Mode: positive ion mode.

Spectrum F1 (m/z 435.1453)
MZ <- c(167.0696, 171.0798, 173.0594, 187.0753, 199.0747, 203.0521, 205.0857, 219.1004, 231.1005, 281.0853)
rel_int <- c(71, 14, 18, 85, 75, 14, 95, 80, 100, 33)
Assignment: Unassigned. Eluted at 463 s.

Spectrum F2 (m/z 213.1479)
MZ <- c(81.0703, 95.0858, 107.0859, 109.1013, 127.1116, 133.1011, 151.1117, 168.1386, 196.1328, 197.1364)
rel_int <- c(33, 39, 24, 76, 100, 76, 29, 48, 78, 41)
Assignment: Ion C12H21O3+, likely [M+H]+ of C12H20O3; structure open. Eluted at 472 s.
Peak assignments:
151.1117 = C10H15O+ loss of C2H6O2
133.1011 = C10H13+ loss of C2H8O3
127.1116 = C8H15O+ loss of C4H6O2
109.1013 = C8H13+
107.0859 = C8H11+
95.0858 = C7H11+
81.0703 = C6H9+

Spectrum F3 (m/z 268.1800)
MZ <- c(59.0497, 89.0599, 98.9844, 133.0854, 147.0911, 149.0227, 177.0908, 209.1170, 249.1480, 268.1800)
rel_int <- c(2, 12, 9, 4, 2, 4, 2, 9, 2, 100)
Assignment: Fragments with one fitting formula: 147.0911 C9H11N2+, 89.0599 C4H9O2+, 59.0497 C3H7O+. Eluted at 473 s.

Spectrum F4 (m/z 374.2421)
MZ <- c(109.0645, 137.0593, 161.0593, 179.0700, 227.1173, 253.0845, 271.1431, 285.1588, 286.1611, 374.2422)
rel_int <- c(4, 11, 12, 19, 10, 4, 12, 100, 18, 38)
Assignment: Candidate ion formulas, none certain: C21H32N3O3+, score 0.37. Eluted at 476 s.

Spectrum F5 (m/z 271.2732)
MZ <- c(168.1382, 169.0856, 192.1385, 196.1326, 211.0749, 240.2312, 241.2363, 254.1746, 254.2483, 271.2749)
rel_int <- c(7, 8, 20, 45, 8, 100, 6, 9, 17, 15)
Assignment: Tentatively putrescine-C12:0, CCCCCCCCCCCC(=O)NCCCCN or a related isomer (C16H34N2O, [M+H]+). Eluted at 477 s.
Peak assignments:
271.2749 = precursor
254.2483 = C16H32NO+ loss of NH3
240.2312 = C15H30NO+ loss of CH5N

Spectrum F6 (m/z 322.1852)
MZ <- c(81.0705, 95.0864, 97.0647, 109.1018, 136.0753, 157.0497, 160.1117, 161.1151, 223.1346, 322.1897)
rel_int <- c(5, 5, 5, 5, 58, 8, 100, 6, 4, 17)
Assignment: Ion formula probably C14H28NO7+. This scan alone may not settle the call. Eluted at 478 s.
Peak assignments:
160.1117 = C11H14N+
157.0497 = C7H9O4+
109.1018 = C8H13+
97.0647 = C6H9O+
95.0864 = C7H11+
81.0705 = C6H9+

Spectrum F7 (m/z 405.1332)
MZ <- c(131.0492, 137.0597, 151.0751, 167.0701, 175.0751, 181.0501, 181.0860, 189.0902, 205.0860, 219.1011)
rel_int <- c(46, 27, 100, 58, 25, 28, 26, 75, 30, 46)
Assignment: Reads as calcium adduct ion (CaC18H25N2O6+). Eluted at 480 s.

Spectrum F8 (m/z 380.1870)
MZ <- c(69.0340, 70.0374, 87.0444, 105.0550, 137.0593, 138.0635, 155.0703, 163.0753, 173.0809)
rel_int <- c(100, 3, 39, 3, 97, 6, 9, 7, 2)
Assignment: Fragments with one fitting formula: 155.0703 C8H11O3+, 87.0444 C4H7O2+, 69.0340 C4H5O+. Candidate ion formulas, none certain: C20H30NO4S+, score 0.39. Eluted at 485 s.

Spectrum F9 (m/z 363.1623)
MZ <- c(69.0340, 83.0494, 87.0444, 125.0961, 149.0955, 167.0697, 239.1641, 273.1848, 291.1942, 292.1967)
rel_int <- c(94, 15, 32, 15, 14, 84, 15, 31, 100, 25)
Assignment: Ion C16H27O9+, likely [M+H]+ of C16H26O9; structure open. This scan alone may not settle the call. Eluted at 486 s.
Possible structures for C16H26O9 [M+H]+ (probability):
CC(O)CC(=O)OC(C)CC(=O)OC(C)CC(=O)OC(C)CC(=O)O (35%)
something else (65%)
Peak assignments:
239.1641 = C14H23O3+
167.0697 = C9H11O3+
149.0955 = C10H13O+
125.0961 = C8H13O+
87.0444 = C4H7O2+
83.0494 = C5H7O+
69.0340 = C4H5O+

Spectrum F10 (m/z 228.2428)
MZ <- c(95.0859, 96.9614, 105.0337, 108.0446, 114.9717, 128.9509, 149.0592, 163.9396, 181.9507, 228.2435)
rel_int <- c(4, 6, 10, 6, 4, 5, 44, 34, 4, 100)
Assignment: No annotation. Eluted at 490 s.

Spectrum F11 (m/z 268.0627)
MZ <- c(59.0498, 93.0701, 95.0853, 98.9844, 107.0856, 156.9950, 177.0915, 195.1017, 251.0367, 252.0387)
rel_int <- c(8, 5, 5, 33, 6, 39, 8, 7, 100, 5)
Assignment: Likely Bisphenol S, O=S(=O)(c1ccc(O)cc1)c1ccc(O)cc1 (C12H10O4S, [M+NH4]+). Class: Benzene and substituted derivatives. Eluted at 494 s.
Possible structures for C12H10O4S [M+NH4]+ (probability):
Bisphenol S, O=S(=O)(c1ccc(O)cc1)c1ccc(O)cc1 (74%)
something else (26%)
Peak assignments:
251.0367 = C12H11O4S+ loss of NH3
177.0915 = C11H13O2+ loss of CHNO2S
156.9950 = C6H5O3S+
107.0856 = C8H11+
95.0853 = C7H11+
93.0701 = C7H9+
59.0498 = C3H7O+

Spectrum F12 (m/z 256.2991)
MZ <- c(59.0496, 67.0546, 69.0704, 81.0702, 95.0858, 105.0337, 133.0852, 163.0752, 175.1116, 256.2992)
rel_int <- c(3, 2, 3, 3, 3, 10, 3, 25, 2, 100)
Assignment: Ion formula probably C17H38N+. Eluted at 494 s.

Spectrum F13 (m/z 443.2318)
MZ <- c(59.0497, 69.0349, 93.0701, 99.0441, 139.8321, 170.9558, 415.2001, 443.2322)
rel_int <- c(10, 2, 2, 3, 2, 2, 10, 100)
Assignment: Ion formula probably C28H31N2O3+. Eluted at 495 s.
Peak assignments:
443.2322 = precursor
415.2001 = C26H27N2O3+ loss of C2H4
99.0441 = C5H7O2+
93.0701 = C7H9+
59.0497 = C3H7O+

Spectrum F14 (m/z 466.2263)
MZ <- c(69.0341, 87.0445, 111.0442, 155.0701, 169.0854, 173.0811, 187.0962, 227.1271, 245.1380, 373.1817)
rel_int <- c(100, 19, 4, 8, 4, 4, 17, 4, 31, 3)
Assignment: Tentatively CC(O)CC(=O)OC(C)CC(=O)OC(C)CC(=O)OC(C)CC(=O)OC(C)CC(=O)O (C20H32O11, [M+NH4]+). Class: Carboxylic acids and derivatives. Eluted at 499 s.
Possible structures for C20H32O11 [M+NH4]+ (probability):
CC(O)CC(=O)OC(C)CC(=O)OC(C)CC(=O)OC(C)CC(=O)OC(C)CC(=O)O (60%)
something else (40%)
Peak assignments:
245.1380 = C12H21O5+
227.1271 = C12H19O4+
187.0962 = C9H15O4+
155.0701 = C8H11O3+
111.0442 = C6H7O2+
87.0445 = C4H7O2+
69.0341 = C4H5O+

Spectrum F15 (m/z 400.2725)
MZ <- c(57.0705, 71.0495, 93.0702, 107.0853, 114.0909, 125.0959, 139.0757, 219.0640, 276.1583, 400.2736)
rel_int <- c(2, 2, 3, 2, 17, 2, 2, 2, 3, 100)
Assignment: Fragments with one fitting formula: 139.0757 C8H11O2+, 125.0959 C8H13O+, 107.0853 C8H11+, 93.0702 C7H9+, 71.0495 C4H7O+, 57.0705 C4H9+. Eluted at 504 s.

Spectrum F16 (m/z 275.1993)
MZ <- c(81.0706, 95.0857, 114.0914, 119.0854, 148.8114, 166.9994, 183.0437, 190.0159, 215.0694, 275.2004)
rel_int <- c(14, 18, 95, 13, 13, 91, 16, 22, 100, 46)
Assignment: Fragments with one fitting formula: 119.0854 C9H11+, 95.0857 C7H11+. Eluted at 509 s.

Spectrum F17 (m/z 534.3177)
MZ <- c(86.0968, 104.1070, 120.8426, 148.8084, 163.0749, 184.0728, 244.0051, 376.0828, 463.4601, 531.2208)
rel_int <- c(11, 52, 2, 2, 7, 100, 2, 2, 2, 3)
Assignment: Probably PC 18:2, C26H48NO8P, as [M+H]+. Eluted at 510 s.
Peak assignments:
184.0728 = C5H15NO4P+
163.0749 = C10H11O2+
104.1070 = C5H14NO+
86.0968 = C5H12N+

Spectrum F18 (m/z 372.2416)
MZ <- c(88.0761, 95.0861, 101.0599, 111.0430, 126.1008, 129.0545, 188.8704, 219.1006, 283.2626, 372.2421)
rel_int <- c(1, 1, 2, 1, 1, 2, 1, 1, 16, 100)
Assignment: Fragments with one fitting formula: 129.0545 C6H9O3+, 101.0599 C5H9O2+, 95.0861 C7H11+, 88.0761 C4H10NO+. Eluted at 511 s.

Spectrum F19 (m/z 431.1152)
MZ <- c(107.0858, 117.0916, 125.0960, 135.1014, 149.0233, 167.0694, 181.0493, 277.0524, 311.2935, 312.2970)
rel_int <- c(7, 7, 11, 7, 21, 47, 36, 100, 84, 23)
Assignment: Fragments with one fitting formula: 135.1014 C6H15O3+, 125.0960 C8H13O+, 117.0916 C6H13O2+, 107.0858 C8H11+. Eluted at 515 s.

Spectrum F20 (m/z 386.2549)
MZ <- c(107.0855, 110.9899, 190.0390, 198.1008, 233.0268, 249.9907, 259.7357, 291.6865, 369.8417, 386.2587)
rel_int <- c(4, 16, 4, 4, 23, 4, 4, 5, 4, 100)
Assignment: Fragments with one fitting formula: 107.0855 C8H11+. Eluted at 528 s.

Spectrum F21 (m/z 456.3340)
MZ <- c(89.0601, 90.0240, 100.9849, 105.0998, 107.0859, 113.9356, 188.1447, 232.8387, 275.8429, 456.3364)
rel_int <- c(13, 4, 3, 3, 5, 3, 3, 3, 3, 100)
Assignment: Fragments with one fitting formula: 107.0859 C8H11+, 89.0601 C4H9O2+. Eluted at 531 s.

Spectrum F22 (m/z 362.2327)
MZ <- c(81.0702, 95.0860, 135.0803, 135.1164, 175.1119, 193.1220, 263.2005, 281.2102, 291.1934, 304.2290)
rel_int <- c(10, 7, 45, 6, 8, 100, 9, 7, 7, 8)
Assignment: Likely Bisphenol A bis(2-hydroxypropyl) ether, CC(O)COc1ccc(C(C)(C)c2ccc(OCC(C)O)cc2)cc1 (C21H28O4, [M+NH4]+). Eluted at 533 s.
Possible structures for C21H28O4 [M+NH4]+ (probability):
Bisphenol A bis(2-hydroxypropyl) ether, CC(O)COc1ccc(C(C)(C)c2ccc(OCC(C)O)cc2)cc1 (85%)
something else (15%)
Peak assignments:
281.2102 = C17H29O3+ loss of C4H3NO
263.2005 = C17H27O2+ loss of C4H5NO2
193.1220 = C12H17O2+
175.1119 = C12H15O+
135.1164 = C10H15+
135.0803 = C9H11O+
95.0860 = C7H11+
81.0702 = C6H9+

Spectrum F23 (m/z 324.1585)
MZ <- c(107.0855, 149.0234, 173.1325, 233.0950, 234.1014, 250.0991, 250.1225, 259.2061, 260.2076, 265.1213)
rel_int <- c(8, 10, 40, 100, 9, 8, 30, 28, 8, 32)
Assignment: Ion formula probably C20H22NO3+. Eluted at 536 s.
Peak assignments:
265.1213 = C18H17O2+ loss of C2H5NO
250.1225 = C17H16NO+ loss of C3H6O2
233.0950 = C17H13O+ loss of C3H9NO2
173.1325 = C13H17+
149.0234 = C8H5O3+
107.0855 = C8H11+

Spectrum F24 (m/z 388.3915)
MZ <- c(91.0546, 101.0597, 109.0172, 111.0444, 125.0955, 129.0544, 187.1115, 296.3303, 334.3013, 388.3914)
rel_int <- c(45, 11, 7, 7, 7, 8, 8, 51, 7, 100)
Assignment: Fragments with one fitting formula: 129.0544 C6H9O3+, 111.0444 C6H7O2+, 101.0597 C5H9O2+, 91.0546 C7H7+. Candidate ion formulas, none certain: C27H50N+, score 0.26. Eluted at 537 s.

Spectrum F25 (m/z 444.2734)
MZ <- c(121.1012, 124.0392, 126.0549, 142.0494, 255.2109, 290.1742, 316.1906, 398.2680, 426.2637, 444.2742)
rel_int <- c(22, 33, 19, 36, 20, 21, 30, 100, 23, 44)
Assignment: Tentatively CC(C)C1=CC23CCC4C(C)(C(=O)O)CCCC4(C)C2CC1C1C(=O)N(CCO)C(=O)C13 (C26H37NO5, [M+H]+). Eluted at 547 s.
Possible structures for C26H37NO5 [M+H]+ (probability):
CC(C)C1=CC23CCC4C(C)(C(=O)O)CCCC4(C)C2CC1C1C(=O)N(CCO)C(=O)C13 (50%)
something else (50%)
Peak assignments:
444.2742 = precursor
426.2637 = C26H36NO4+ loss of H2O
398.2680 = C25H36NO3+ loss of CH2O2
316.1906 = C19H26NO3+
290.1742 = C17H24NO3+
255.2109 = C19H27+
142.0494 = C6H8NO3+
126.0549 = C6H8NO2+
124.0392 = C6H6NO2+
121.1012 = C9H13+

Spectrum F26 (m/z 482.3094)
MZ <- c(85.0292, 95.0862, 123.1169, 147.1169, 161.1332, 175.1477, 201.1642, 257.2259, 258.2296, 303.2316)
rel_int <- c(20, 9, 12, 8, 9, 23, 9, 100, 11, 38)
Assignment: Fragments with one fitting formula: 147.1169 C11H15+, 123.1169 C9H15+, 95.0862 C7H11+. Eluted at 547 s.

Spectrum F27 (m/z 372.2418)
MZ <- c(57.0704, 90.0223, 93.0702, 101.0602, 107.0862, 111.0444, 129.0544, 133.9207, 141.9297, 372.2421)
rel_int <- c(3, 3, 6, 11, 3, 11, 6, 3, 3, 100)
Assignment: Fragments with one fitting formula: 129.0544 C6H9O3+, 111.0444 C6H7O2+, 101.0602 C5H9O2+, 93.0702 C7H9+, 57.0704 C4H9+. Eluted at 554 s.

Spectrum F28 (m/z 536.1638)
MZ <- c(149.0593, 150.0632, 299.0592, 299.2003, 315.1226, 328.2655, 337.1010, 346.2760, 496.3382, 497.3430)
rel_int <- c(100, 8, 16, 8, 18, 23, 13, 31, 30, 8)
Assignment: Likely siloxane background ion. This scan alone may not settle the call. Eluted at 561 s.

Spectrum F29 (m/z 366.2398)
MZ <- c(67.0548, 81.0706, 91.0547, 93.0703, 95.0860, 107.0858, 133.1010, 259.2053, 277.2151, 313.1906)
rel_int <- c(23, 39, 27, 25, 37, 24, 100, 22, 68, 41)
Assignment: Ion formula probably C18H37ClNO4+. Eluted at 562 s.
Peak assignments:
133.1010 = C10H13+
107.0858 = C8H11+
95.0860 = C7H11+
93.0703 = C7H9+
91.0547 = C7H7+
81.0706 = C6H9+
67.0548 = C5H7+

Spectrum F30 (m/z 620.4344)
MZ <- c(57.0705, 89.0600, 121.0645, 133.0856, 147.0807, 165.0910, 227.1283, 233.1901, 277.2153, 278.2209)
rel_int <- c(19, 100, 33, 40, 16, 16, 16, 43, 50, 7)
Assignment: Tentatively CCCCCCCCc1ccc(OCCOCCOCCOCCOCCOCCOCCOCCOCCO)cc1 or a related isomer (C32H58O10, [M+NH4]+). Eluted at 563 s.
Possible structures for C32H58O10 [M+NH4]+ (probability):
Igepal CA, CC(C)(C)CC(C)(C)c1ccc(OCCOCCOCCOCCOCCOCCOCCOCCOCCO)cc1 (30%)
CCCCCCCCc1ccc(OCCOCCOCCOCCOCCOCCOCCOCCOCCO)cc1 (28%)
something else (42%)
Peak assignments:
277.2153 = C18H29O2+
233.1901 = C16H25O+
227.1283 = C12H19O4+
165.0910 = C10H13O2+
147.0807 = C10H11O+
133.0856 = C6H13O3+
121.0645 = C8H9O+
89.0600 = C4H9O2+
57.0705 = C4H9+

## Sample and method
The study covers: Bacteria, Fungi
Instrument: Q Exactive Plus
Preparation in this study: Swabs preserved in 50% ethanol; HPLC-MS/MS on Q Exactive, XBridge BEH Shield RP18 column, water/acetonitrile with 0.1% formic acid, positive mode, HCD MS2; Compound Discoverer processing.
Material: building material coupon swab
Setting: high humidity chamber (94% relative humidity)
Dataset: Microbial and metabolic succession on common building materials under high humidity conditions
